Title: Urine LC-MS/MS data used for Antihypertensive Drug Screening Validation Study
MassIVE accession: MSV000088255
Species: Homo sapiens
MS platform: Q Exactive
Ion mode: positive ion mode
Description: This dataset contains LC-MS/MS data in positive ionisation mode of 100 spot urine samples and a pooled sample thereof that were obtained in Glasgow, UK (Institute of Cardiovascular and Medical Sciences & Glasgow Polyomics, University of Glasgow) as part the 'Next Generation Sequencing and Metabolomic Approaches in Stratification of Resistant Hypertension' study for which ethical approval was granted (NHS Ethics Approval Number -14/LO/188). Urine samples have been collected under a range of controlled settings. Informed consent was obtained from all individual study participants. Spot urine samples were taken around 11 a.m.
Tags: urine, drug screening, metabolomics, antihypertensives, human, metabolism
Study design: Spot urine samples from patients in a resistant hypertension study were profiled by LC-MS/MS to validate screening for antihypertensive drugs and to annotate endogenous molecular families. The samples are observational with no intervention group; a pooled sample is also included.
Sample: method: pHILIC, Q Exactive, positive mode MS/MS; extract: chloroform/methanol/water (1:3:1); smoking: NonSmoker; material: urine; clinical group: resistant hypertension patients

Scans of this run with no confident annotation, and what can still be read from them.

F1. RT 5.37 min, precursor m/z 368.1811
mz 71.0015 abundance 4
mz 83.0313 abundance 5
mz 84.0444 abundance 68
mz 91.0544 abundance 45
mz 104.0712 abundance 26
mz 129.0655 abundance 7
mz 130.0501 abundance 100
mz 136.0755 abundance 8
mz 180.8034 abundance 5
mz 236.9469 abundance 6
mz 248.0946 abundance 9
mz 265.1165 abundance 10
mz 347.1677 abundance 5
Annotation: Small ions: 136.0755 C8H10NO+, 130.0501 C5H8NO3+, 129.0655 C5H9N2O2+, 91.0544 C7H7+, 84.0444 C4H6NO+.

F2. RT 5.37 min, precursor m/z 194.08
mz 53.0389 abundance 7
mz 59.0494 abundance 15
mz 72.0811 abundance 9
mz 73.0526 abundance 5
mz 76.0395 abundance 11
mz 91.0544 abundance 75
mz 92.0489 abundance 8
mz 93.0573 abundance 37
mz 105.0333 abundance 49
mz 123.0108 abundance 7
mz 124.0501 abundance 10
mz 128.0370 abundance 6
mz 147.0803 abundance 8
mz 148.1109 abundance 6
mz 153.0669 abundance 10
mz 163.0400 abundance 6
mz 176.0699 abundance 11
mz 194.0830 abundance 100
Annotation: Small ions: 124.0501 C5H6N3O+, 91.0544 C7H7+, 76.0395 C2H6NO2+, 72.0811 C4H10N+, 59.0494 C3H7O+, 53.0389 C4H5+.

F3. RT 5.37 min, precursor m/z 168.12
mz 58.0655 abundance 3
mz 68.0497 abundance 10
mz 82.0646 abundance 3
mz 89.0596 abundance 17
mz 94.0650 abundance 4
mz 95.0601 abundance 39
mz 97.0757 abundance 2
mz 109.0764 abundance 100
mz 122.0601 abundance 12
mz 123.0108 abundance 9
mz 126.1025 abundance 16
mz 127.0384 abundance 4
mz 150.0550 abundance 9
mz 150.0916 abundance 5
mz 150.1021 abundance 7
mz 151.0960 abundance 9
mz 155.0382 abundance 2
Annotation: Unknown.
